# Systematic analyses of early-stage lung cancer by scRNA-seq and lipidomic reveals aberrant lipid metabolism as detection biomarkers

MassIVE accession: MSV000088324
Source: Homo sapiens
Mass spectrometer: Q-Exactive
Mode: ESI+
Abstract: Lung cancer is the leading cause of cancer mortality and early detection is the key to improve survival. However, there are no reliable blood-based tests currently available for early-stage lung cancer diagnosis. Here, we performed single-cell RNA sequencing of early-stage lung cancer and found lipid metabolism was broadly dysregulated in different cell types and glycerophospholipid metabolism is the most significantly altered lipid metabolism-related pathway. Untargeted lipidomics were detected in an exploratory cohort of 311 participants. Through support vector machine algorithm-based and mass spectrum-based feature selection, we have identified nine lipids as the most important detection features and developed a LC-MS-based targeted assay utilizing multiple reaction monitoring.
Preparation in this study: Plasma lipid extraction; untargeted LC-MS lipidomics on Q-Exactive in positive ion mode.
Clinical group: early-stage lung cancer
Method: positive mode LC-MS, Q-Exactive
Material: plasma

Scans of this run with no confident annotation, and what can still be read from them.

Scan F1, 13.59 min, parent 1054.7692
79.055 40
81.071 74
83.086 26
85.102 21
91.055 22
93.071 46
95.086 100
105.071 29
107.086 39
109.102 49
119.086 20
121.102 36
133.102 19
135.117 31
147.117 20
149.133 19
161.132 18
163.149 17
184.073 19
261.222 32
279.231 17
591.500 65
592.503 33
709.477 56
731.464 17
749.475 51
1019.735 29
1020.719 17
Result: Neutral losses: H2O + NH3 to 1019.735. By mass alone: 135.117 C10H15+, 121.102 C9H13+, 109.102 C8H13+, 107.086 C8H11+, 95.086 C7H11+, 93.071 C7H9+, 81.071 C6H9+, 79.055 C6H7+. Formula: undetermined. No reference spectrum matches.

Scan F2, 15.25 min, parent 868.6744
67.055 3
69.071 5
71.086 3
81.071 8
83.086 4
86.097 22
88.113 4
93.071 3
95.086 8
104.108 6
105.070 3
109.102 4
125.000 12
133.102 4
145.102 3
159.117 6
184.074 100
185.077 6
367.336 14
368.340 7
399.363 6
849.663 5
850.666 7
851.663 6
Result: Peaks explained: 367.336 C27H43+, 125.000 C2H6O4P+, 86.097 C5H12N+, 81.071 C6H9+. Probably PC 42:3, C50H94NO8P, as [M+H]+.

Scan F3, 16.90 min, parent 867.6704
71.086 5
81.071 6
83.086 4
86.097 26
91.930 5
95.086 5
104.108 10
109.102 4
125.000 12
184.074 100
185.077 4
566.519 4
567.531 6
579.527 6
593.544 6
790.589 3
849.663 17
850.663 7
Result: Neutral losses: H2O to 849.663. By mass alone: 104.108 C5H14NO+, 95.086 C7H11+, 86.097 C5H12N+, 81.071 C6H9+. Formula: undetermined. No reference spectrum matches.
